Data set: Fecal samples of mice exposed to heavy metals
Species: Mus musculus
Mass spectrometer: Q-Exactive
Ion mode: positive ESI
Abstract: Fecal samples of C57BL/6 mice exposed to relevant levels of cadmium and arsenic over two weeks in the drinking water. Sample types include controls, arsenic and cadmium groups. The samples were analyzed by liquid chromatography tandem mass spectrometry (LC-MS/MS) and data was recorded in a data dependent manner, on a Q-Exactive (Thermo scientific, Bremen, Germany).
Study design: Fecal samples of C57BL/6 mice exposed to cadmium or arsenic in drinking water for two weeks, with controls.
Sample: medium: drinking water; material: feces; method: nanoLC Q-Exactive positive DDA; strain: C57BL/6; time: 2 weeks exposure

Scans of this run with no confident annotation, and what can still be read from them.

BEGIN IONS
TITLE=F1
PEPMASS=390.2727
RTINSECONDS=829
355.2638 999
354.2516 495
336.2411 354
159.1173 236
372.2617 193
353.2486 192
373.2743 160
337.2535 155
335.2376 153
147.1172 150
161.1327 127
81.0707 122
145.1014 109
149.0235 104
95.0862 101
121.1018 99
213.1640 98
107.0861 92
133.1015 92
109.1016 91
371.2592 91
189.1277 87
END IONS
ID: Losses from the precursor: 2 H2O to 354.2516, 3 H2O to 336.2411. The ion is C24H37O4+. The selected precursor is its M+1 isotope peak.

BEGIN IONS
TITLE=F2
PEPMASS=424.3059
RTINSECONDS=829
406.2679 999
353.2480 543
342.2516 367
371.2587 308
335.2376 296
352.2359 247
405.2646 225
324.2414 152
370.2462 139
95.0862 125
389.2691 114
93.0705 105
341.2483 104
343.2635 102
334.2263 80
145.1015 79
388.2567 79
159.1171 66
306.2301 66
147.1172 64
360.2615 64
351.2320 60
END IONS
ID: Losses from the precursor: H2O + NH3 to 389.2691. Ion C24H42NO5+, likely [M+NH4]+ of C24H38O5; structure open.

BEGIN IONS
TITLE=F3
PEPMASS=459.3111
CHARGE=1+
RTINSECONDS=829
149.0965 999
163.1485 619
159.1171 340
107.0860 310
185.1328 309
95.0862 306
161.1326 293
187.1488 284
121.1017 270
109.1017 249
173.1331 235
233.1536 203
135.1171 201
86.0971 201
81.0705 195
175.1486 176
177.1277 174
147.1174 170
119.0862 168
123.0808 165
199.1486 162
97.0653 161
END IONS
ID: Low-mass fragments fit 163.1485 C12H19+, 161.1326 C12H17+, 159.1171 C12H15+, 107.0860 C8H11+, 95.0862 C7H11+. Ranked ion formulas (unconfirmed): C29H39N4O+ (100% of fragment height). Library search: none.

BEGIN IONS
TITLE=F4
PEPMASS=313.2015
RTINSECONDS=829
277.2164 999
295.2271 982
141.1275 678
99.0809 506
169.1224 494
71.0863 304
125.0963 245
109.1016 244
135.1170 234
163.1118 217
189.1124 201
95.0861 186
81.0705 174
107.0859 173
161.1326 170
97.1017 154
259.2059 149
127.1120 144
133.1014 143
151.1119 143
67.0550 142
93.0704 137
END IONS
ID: Ion C17H29O5+, likely [M+H]+ of C17H28O5; structure open. (p = 0.73)

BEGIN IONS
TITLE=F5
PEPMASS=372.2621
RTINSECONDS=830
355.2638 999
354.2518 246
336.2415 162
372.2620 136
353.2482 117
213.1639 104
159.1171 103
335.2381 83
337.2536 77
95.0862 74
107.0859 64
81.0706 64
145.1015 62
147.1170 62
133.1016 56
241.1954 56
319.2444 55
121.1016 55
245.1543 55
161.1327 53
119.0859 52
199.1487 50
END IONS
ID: Losses from the precursor: H2O to 354.2518, 2 H2O to 336.2415. The ion is C24H35O3+. The selected precursor is its M+1 isotope peak.

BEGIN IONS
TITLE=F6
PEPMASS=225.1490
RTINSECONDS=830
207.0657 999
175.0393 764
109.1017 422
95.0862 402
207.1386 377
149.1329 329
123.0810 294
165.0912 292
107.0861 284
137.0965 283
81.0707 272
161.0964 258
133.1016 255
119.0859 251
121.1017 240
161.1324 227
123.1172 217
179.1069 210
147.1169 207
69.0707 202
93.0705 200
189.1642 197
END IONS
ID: Losses from the precursor: H2O to 207.1386, C2H6O to 179.1069, CH2O2 + H2O to 161.1324. Ion C13H21O3+, likely [M+H]+ of C13H20O3; structure open. (p = 0.82)

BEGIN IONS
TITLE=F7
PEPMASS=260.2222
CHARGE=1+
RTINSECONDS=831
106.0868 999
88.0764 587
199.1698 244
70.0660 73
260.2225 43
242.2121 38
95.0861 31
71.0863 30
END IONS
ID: Likely N,N-bis(2-hydroxyethyl)decanamide, CCCCCCCCCC(=O)N(CCO)CCO (C14H29NO3, [M+H]+). (p = 0.77).
Ranked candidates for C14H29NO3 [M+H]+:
  N,N-bis(2-hydroxyethyl)decanamide, CCCCCCCCCC(=O)N(CCO)CCO, p=0.77
  none of these, p=0.23

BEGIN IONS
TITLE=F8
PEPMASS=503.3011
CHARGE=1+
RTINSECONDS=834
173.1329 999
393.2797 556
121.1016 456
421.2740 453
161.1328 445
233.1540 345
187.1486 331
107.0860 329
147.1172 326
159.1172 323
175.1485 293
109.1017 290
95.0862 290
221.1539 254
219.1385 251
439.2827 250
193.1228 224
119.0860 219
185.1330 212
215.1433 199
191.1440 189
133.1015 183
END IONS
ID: Ion C29H43O7+, likely [M+H]+ of C29H42O7; structure open. (p = 0.86)

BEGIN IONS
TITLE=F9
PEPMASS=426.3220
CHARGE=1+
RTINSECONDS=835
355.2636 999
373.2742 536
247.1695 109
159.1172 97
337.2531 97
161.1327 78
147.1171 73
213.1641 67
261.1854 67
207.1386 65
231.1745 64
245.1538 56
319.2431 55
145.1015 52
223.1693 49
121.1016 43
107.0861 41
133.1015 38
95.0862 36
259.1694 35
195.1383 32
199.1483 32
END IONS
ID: Likely Muricholic acid, CC(CCC(=O)O)C1CCC2C3C(O)C(O)C4CC(O)CCC4(C)C3CCC12C (C24H40O5, [M+NH4]+). (p = 0.71).
Ranked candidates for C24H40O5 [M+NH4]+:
  Muricholic acid, CC(CCC(=O)O)C1CCC2C3C(O)C(O)C4CC(O)CCC4(C)C3CCC12C, p=0.71
  CC(CCC(=O)O)C1CCC2C3C(O)CC4CC(O)CCC4(C)C3C(O)CC12C, p=0.05
  none of these, p=0.24

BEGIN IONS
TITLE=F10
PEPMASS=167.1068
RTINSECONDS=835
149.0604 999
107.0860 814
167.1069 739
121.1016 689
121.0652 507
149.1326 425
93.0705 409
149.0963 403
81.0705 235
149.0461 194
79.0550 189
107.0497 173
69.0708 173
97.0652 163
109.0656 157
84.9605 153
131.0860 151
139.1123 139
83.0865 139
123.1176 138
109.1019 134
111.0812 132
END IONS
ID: Losses from the precursor: H2O to 149.0963, CH2O2 to 121.1016, C2H6O to 121.0652, C2H4O2 to 107.0860. Ion C10H15O2+, likely [M+H]+ of C10H14O2; structure open. (p = 0.79)

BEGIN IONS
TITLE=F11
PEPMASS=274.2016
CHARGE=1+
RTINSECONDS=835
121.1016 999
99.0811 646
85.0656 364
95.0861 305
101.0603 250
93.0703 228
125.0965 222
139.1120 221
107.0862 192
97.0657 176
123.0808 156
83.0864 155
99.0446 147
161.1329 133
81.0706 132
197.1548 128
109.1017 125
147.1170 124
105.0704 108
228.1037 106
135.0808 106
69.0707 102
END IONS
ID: Ion C14H28NO4+, likely [M+NH4]+ of C14H24O4; structure open. (p = 0.84)

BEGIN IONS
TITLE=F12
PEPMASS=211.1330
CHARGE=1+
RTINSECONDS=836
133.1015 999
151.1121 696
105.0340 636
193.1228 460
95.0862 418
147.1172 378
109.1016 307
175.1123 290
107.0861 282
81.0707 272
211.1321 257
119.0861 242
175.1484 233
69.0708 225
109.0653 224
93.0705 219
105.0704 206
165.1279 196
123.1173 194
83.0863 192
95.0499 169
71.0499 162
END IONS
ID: Losses from the precursor: H2O to 193.1228, 2 H2O to 175.1123, C2H4O2 to 151.1121, CH2O2 + H2O to 147.1172. Likely Jasmonic acid, CCC=CCC1C(=O)CCC1CC(=O)O (C12H18O3, [M+H]+). (p = 0.79).
Ranked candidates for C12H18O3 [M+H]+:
  Jasmonic acid, CCC=CCC1C(=O)CCC1CC(=O)O, p=0.79
  none of these, p=0.21

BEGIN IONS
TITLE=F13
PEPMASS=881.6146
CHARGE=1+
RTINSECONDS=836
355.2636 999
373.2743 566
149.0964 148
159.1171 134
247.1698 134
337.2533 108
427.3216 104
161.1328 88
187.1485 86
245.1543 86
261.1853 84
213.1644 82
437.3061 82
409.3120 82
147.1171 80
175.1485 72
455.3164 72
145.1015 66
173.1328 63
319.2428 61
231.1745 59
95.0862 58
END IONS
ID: Low-mass fragments fit 173.1328 C13H17+, 161.1328 C12H17+, 159.1171 C12H15+, 147.1171 C11H15+, 145.1015 C11H13+. No formula scored well. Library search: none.

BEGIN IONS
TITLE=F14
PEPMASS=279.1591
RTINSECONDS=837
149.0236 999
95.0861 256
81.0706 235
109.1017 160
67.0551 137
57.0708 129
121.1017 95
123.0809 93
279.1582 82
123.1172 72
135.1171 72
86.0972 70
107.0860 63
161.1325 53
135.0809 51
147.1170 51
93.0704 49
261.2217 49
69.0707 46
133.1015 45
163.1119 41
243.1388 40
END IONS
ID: Tentatively Dibutyl phthalate, CCCCOC(=O)c1ccccc1C(=O)OCCCC or a related isomer (C16H22O4, [M+H]+). Likely class: Benzene and substituted derivatives. (p = 0.64).
Ranked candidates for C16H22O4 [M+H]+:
  Dibutyl phthalate, CCCCOC(=O)c1ccccc1C(=O)OCCCC, p=0.64
  Diisobutyl phthalate, CC(C)COC(=O)c1ccccc1C(=O)OCC(C)C, p=0.06
  none of these, p=0.30

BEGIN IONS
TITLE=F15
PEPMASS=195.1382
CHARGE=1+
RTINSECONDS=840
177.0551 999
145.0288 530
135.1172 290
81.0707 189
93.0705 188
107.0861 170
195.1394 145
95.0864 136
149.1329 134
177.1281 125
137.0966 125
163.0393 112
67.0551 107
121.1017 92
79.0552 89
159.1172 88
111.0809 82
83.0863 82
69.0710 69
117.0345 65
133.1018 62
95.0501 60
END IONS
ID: Losses from the precursor: H2O to 177.1281, CH2O2 to 149.1329, C2H4O2 to 135.1172. The ion is C12H19O2+. Some main peaks are unassigned, so the spectrum may be mixed.
